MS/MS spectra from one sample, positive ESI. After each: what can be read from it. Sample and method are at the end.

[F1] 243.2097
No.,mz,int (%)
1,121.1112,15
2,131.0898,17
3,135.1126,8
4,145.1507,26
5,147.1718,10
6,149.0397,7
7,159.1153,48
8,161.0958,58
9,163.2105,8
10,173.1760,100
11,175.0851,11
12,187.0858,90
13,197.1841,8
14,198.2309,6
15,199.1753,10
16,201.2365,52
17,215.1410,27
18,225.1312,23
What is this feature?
The ion is C18H27+. This scan alone may not settle the call. Some main peaks are unassigned, so the spectrum may be mixed. tR 574 s.

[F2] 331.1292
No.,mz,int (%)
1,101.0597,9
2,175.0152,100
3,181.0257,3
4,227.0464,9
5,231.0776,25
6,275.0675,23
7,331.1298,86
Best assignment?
Best ion formula, uncertain: C15H24O6P+. tR 577 s.
Fragment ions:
  101.0597 C5H9O2+
  175.0152 C6H8O4P+
  227.0464 C10H12O4P+
  231.0776 C10H16O4P+
  275.0675 C11H16O6P+
  331.1298 C15H24O6P+ precursor
Candidates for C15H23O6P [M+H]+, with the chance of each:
  CCCCOP(=O)(OCC1(CO)COC1)Oc1ccccc1 (in silico) 0.15
  other 0.85

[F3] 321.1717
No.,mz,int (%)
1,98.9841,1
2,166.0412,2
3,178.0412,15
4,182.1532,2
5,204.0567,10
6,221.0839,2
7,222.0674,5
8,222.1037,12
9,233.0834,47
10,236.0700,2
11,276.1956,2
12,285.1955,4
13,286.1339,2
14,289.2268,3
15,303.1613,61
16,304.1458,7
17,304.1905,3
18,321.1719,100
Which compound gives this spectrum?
Likely formula C18H25ClN2O ([M+H]+, ion C18H26ClN2O+). tR 582 s.
Fragment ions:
  178.0412 C10H9ClN+
  204.0567 C12H11ClN+
  222.0674 C12H13ClNO+
  222.1037 C13H17ClN+
  233.0834 C13H14ClN2+
  285.1955 C18H25N2O+
  303.1613 C18H24ClN2+
  304.1458 C18H23ClNO+
  321.1719 C18H26ClN2O+ precursor

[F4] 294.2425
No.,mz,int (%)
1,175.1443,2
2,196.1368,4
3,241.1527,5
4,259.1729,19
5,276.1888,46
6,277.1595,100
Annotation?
The ion is C18H32NO2+. This scan alone may not settle the call. Some main peaks are unassigned, so the spectrum may be mixed. tR 588 s.

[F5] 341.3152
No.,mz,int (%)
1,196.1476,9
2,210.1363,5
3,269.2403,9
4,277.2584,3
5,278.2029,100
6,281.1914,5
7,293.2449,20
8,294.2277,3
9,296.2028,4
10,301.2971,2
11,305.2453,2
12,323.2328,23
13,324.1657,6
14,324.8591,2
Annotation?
Best ion formula, uncertain: C20H41N2O2+. This scan alone may not settle the call. tR 594 s.

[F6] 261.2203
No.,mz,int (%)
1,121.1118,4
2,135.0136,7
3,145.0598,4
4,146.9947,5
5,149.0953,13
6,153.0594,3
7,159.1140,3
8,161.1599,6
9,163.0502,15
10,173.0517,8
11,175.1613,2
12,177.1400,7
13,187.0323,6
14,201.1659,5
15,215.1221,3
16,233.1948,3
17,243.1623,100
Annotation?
The ion is C18H29O+. This scan alone may not settle the call. Some main peaks are unassigned, so the spectrum may be mixed. tR 601 s.

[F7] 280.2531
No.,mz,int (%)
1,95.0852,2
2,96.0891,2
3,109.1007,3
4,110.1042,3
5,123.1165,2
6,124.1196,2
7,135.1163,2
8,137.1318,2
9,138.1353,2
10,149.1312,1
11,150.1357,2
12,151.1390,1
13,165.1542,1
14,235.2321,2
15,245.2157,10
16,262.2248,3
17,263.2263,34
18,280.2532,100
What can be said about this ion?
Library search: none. Formula: undetermined. Precursor loses NH3 to 263.2263, H2O + NH3 to 245.2157. tR 616 s.

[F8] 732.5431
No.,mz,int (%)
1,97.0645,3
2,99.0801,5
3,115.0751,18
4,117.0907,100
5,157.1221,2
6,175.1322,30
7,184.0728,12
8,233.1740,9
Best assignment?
[M+NH4]+ of C36H74O13, probably PPG (12), CC(O)COC(C)COC(C)COC(C)COC(C)COC(C)COC(C)COC(C)COC(C)COC(C)COC(C)COC(C)CO. Class: Organooxygen compounds. tR 618 s.
Fragment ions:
  99.0801 C6H11O+
  115.0751 C6H11O2+
  117.0907 C6H13O2+
  175.1322 C9H19O3+
  184.0728 C9H12O4+•
  233.1740 C12H25O4+
Candidates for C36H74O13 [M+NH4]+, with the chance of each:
  PPG (12), CC(O)COC(C)COC(C)COC(C)COC(C)COC(C)COC(C)COC(C)COC(C)COC(C)COC(C)COC(C)CO 0.88
  other 0.12

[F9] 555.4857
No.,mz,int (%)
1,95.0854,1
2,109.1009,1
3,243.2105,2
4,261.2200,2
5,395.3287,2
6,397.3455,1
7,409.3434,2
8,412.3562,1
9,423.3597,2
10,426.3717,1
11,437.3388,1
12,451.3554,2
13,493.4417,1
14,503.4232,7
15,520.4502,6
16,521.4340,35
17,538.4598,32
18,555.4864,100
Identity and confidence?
Best ion formula, uncertain: C36H63N2O2+. This scan alone may not settle the call. tR 620 s.

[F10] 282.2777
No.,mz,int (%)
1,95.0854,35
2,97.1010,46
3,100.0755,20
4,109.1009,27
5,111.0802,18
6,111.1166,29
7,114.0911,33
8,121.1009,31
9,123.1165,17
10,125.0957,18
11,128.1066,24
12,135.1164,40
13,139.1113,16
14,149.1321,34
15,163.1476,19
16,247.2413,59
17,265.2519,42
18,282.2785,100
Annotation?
Tentatively the lipid FA 18:1 amide (C18H35NO, [M+H]+). tR 621 s.
Fragment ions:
  95.0854 C7H11+
  97.1010 C7H13+
  100.0755 C5H10NO+
  109.1009 C8H13+
  111.0802 C7H11O+
  111.1166 C8H15+
  114.0911 C6H12NO+
  121.1009 C9H13+
  123.1165 C9H15+
  125.0957 C8H13O+
  128.1066 C7H14NO+
  135.1164 C10H15+
  139.1113 C9H15O+
  149.1321 C11H17+
  247.2413 C18H31+
  265.2519 C18H33O+
  282.2785 C18H36NO+ precursor

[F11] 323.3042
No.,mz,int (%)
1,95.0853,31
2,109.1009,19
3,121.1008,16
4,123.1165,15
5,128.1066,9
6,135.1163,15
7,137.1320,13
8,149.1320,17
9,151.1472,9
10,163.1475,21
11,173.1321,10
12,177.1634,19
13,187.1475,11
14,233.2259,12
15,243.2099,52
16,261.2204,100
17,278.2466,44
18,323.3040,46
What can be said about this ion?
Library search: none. Ranked ion formulas (unconfirmed): C20H39N2O+, score 0.25. Precursor loses C2H7N to 278.2466. Small ions: 163.1475 C12H19+, 151.1472 C11H19+, 149.1320 C11H17+, 137.1320 C10H17+, 135.1163 C10H15+, 123.1165 C9H15+, 121.1008 C9H13+, 109.1009 C8H13+, 95.0853 C7H11+. tR 623 s.

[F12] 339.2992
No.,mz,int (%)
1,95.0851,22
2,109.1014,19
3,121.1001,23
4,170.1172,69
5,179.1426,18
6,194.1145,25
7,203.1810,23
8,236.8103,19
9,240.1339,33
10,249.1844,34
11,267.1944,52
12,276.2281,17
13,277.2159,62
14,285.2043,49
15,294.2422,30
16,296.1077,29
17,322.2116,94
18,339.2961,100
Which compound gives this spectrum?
Best ion formula, uncertain: C20H39N2O2+. This scan alone may not settle the call. tR 633 s.

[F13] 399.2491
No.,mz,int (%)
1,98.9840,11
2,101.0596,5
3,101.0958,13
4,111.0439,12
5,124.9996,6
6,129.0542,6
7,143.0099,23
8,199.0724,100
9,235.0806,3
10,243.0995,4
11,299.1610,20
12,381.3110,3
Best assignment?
[M+H]+ of C18H39O7P; probably Tri(butoxyethyl)phosphate, CCCCOCCOP(=O)(OCCOCCCC)OCCOCCCC or a near isomer. Class: Organic phosphoric acids and derivatives. tR 643 s.
Fragment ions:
  98.9840 H4O4P+
  101.0596 C5H9O2+
  101.0958 C6H13O+
  111.0439 C6H7O2+
  124.9996 C2H6O4P+
  129.0542 C6H9O3+
  143.0099 C2H8O5P+
  199.0724 C6H16O5P+
  243.0995 C8H20O6P+
  299.1610 C12H28O6P+
Candidates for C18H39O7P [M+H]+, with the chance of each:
  Tri(butoxyethyl)phosphate, CCCCOCCOP(=O)(OCCOCCCC)OCCOCCCC 0.45
  other 0.55

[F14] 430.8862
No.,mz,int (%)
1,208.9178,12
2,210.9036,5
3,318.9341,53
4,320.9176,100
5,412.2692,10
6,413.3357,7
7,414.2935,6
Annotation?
Reads as inorganic or metal-containing ion. This scan alone may not settle the call. tR 646 s.

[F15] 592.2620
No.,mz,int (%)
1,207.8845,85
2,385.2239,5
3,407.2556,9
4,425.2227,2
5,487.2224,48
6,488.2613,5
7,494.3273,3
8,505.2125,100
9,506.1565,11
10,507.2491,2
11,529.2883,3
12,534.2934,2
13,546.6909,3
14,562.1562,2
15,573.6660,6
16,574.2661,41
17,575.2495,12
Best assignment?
The ion is C28H44NNaO9P+. This scan alone may not settle the call. tR 647 s.

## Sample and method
Organism or sample type: Mus musculus
Acquired on: LTQ Orbitrap Velos
Study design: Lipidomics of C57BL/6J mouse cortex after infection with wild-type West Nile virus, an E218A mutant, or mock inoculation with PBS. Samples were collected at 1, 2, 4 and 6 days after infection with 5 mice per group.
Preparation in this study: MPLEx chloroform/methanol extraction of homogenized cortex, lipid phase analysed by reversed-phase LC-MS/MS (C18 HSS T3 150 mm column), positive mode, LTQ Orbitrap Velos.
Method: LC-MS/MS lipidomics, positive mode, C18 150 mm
Strain: C57BL/6J
Extract: MPLEx chloroform/methanol, lipid phase
Time: 2 days
Material: brain cortex
Treatment: mock (PBS)
Project: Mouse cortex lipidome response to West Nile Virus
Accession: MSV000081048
